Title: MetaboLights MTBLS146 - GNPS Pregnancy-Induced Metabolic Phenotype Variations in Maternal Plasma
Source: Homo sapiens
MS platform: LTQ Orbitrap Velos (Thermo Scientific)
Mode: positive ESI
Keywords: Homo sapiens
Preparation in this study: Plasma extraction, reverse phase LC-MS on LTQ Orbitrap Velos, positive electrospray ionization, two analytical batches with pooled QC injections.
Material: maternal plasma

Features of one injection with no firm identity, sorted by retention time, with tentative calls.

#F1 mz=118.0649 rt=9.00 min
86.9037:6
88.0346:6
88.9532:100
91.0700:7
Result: Tentative composition C8H8N+. A better scan would help confirm this. Much of the strong signal is not assigned to this ion.

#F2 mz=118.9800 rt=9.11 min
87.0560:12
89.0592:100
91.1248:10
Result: Reads as inorganic or metal-containing ion. A better scan would help confirm this. Estimated probability 0.78.

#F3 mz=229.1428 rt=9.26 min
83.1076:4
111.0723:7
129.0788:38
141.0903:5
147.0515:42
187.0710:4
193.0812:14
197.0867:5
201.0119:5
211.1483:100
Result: Ion formula C12H21O4+; adduct and structure open. A better scan would help confirm this. Much of the strong signal is not assigned to this ion.

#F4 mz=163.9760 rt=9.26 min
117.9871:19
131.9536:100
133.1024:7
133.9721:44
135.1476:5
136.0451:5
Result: Reads as inorganic or metal-containing ion. A better scan would help confirm this. Estimated probability 0.78.

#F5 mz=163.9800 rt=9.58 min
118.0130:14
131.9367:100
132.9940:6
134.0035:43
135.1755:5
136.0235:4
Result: Reads as inorganic or metal-containing ion. A better scan would help confirm this. Estimated probability 0.78.

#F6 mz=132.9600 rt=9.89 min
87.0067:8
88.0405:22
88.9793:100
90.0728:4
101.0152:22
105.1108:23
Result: Reads as inorganic or metal-containing ion. A better scan would help confirm this. Estimated probability 0.78.

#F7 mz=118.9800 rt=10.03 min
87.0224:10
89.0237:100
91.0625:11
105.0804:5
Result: Reads as inorganic or metal-containing ion. A better scan would help confirm this. Estimated probability 0.78.

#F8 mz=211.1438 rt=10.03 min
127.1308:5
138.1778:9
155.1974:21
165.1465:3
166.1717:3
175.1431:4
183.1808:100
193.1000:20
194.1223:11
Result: Tentative composition C11H19N2O2+. A better scan would help confirm this. Much of the strong signal is not assigned to this ion.

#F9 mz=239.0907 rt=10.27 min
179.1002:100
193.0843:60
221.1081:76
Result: Tentative composition C12H15O5+. A better scan would help confirm this. Much of the strong signal is not assigned to this ion.

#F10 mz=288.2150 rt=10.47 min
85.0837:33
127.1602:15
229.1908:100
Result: Tentative composition C15H30NO4+. A better scan would help confirm this. Much of the strong signal is not assigned to this ion.

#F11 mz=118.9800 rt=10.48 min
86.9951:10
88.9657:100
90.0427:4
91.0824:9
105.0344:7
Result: Reads as inorganic or metal-containing ion. A better scan would help confirm this. Estimated probability 0.78.

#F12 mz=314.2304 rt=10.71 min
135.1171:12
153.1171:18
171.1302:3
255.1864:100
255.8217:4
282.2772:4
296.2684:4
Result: Tentative composition C17H32NO4+. A better scan would help confirm this. Much of the strong signal is not assigned to this ion.

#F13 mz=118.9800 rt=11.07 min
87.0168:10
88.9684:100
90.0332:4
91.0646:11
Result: Reads as inorganic or metal-containing ion. A better scan would help confirm this. Estimated probability 0.78.

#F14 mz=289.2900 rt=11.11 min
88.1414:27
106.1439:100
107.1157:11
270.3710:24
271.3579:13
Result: Tentative composition C17H38NO2+. What was isolated is the M+1 isotope of that ion.

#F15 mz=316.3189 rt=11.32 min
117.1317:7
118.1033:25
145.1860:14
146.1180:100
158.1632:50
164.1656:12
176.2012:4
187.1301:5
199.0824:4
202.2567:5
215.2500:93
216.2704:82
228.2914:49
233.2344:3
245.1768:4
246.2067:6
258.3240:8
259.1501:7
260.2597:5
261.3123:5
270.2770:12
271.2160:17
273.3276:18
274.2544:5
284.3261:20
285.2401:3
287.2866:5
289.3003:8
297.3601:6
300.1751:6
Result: Tentative composition C19H42NO2+. A better scan would help confirm this. Much of the strong signal is not assigned to this ion.
